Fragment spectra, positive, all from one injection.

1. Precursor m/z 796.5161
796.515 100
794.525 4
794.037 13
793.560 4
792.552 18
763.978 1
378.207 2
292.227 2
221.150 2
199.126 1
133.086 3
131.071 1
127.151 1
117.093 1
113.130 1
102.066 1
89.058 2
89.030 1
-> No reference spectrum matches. Formula: undetermined. Fragments with one fitting formula: 133.086 C6H13O3+. Often a marker: 133.086 (polyethylene glycol unit); isomers are possible. Eluted at 472 s.

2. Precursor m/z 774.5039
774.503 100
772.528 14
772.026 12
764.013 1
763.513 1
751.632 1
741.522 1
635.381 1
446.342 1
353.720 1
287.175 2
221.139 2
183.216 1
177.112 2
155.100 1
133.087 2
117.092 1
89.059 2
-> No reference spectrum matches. Formula: undetermined. Fragments with one fitting formula: 89.059 C4H9O2+. Often a marker: 89.059 (polyethylene glycol unit); isomers are possible. Eluted at 472 s.

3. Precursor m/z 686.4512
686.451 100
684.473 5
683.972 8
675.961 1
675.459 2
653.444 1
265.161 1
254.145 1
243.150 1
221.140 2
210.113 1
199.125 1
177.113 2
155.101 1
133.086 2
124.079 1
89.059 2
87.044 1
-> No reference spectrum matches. Formula: undetermined. Fragments with one fitting formula: 133.086 C6H13O3+, 89.059 C4H9O2+, 87.044 C4H7O2+. Often a marker: 133.086 (polyethylene glycol unit), 89.059 (polyethylene glycol unit); isomers are possible. Eluted at 477 s.

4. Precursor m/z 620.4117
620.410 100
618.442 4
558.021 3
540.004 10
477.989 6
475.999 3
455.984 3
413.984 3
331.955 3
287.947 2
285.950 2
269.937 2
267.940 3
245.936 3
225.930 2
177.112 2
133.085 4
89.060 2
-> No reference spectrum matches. Formula: undetermined. Fragments with one fitting formula: 89.060 C4H9O2+. Often a marker: 89.060 (polyethylene glycol unit); isomers are possible. Eluted at 480 s.

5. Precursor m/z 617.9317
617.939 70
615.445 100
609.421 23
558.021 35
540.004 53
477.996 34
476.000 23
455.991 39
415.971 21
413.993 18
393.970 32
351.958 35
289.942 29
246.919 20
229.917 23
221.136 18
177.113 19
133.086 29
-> Likely inorganic or metal-containing ion. Estimated probability 0.80. Eluted at 481 s.

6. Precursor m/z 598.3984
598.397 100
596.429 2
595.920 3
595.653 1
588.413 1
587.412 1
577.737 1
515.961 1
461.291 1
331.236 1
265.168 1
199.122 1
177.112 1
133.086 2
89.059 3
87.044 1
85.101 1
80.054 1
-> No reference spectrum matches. Formula: undetermined. Fragments with one fitting formula: 133.086 C6H13O3+, 87.044 C4H7O2+, 85.101 C6H13+. Often a marker: 133.086 (polyethylene glycol unit); isomers are possible. Eluted at 482 s.

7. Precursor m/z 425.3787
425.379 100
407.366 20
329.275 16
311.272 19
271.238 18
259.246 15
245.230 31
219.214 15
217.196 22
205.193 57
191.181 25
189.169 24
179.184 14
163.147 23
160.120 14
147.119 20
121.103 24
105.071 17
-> Ion formula probably C30H49O+. Eluted at 484 s.

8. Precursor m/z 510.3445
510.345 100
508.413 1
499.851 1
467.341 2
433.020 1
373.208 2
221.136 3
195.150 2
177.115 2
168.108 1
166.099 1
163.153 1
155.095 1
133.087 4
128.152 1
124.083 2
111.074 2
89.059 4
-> Ion formula probably C25H54NO5P2+. A better scan would help confirm this. Eluted at 486 s.

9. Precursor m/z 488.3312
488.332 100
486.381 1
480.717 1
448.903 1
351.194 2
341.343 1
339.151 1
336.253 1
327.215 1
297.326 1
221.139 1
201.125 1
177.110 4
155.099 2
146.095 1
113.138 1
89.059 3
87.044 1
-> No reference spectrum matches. Formula: undetermined. Fragments with one fitting formula: 89.059 C4H9O2+, 87.044 C4H7O2+. Often a marker: 89.059 (polyethylene glycol unit); isomers are possible. Eluted at 488 s.

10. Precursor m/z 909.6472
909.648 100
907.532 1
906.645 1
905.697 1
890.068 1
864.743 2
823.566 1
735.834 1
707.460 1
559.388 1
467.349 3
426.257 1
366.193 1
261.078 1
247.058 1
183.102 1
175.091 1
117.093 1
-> Ion formula probably C46H94NaO15+. This ion alone may not settle the call. Eluted at 488 s.

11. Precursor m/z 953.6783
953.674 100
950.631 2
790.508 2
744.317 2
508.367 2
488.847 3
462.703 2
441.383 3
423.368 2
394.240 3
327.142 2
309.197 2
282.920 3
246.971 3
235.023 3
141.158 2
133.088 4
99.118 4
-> Ion formula probably C48H98NaO16+. This ion alone may not settle the call. Eluted at 489 s.

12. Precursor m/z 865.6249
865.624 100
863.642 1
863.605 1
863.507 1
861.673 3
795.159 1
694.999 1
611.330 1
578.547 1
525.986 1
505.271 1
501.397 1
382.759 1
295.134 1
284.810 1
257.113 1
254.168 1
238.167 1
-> Ion formula probably C44H90NaO14+. This ion alone may not settle the call. Eluted at 490 s.

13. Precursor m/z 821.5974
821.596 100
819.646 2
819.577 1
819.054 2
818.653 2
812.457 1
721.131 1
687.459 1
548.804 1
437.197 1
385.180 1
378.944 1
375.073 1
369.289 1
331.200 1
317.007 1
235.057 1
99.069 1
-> Ion formula probably C42H86NaO13+. This ion alone may not settle the call. Eluted at 490 s.

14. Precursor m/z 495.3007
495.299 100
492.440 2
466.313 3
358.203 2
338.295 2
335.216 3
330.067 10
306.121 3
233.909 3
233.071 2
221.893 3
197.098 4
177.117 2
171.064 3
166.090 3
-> The ion is C29H45NaO3P+. This ion alone may not settle the call. Eluted at 491 s.

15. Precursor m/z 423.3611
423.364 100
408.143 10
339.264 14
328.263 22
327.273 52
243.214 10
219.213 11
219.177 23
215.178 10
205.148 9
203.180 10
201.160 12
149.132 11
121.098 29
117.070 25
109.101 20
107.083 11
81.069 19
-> The ion is C30H47O+. A better scan would help confirm this. Eluted at 492 s.

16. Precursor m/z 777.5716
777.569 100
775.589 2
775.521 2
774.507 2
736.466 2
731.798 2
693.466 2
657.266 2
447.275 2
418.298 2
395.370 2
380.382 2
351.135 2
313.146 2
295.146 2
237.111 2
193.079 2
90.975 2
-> Ion formula probably C40H82NaO12+. This ion alone may not settle the call. Eluted at 494 s.

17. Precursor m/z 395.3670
395.368 100 C29H47+ precursor
301.288 5 C22H37+ loss of C7H10
276.278 3
255.210 3 C19H27+ loss of C10H20
201.158 4
199.147 4 C15H19+ loss of C14H28
173.128 7
172.124 3 C13H16+•
161.132 4 C12H17+
159.116 23 C12H15+
145.100 10
134.106 4
133.101 7 C10H13+
131.084 9 C10H11+
109.101 9 C8H13+
107.088 4
97.104 5
95.088 3
-> Ion formula probably C29H47+. Estimated probability 0.83. Eluted at 494 s.

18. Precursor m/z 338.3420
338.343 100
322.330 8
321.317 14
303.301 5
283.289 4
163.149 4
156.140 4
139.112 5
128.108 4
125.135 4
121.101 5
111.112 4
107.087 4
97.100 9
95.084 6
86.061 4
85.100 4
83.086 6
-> The ion is C22H44NO+. Eluted at 494 s.

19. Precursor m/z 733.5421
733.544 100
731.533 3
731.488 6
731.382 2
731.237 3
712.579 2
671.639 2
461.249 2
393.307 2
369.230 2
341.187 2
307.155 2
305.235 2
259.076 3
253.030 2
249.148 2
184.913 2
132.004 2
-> Ion formula probably C38H78NaO11+. This ion alone may not settle the call. Eluted at 496 s.

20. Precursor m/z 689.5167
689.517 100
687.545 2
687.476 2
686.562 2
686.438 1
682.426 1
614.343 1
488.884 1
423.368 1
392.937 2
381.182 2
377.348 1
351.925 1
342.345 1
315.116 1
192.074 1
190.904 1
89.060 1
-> Ion formula probably C36H74NaO10+. This ion alone may not settle the call. Eluted at 497 s.

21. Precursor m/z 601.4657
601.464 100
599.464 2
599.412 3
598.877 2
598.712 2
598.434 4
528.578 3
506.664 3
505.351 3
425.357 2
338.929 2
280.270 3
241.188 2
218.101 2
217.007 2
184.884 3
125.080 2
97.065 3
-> Ion formula probably C32H66NaO8+. This ion alone may not settle the call. Eluted at 497 s.

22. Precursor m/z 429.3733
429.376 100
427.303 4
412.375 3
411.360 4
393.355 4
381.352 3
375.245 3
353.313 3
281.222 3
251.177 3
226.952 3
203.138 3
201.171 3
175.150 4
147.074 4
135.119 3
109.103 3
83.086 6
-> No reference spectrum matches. Formula: undetermined. Fragments with one fitting formula: 83.086 C6H11+. Eluted at 502 s.

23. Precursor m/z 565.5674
565.566 100 C36H73N2O2+ precursor
563.490 3
563.378 4
563.317 3
328.374 3
328.341 5
327.332 5
312.942 3
311.317 5
310.309 45 C20H40NO+
309.321 8
299.303 3
284.282 3
283.285 12
282.278 53 C18H36NO+
281.297 6
281.015 3
85.099 3
-> Ion formula probably C36H73N2O2+. Estimated probability 0.80. Eluted at 524 s.
Possible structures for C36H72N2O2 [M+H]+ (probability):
  0.19 N-[2-(hexadecanoylamino)ethyl]octadecanamide, CCCCCCCCCCCCCCCCCC(=O)NCCNC(=O)CCCCCCCCCCCCCCC
  0.11 N-[4-(hexadecanoylamino)butyl]hexadecanamide, CCCCCCCCCCCCCCCC(=O)NCCCCNC(=O)CCCCCCCCCCCCCCC
  0.70 something else

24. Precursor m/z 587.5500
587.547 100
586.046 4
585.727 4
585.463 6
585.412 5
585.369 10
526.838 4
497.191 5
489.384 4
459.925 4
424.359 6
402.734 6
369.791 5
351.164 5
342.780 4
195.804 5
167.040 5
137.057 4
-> Ion formula probably C36H72N2NaO2+. This ion alone may not settle the call. Eluted at 525 s.

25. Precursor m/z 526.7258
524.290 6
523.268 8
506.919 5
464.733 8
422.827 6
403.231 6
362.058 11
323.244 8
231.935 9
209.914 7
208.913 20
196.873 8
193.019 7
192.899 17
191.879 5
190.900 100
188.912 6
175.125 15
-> Likely inorganic or metal-containing ion. Estimated probability 0.65. Eluted at 549 s.
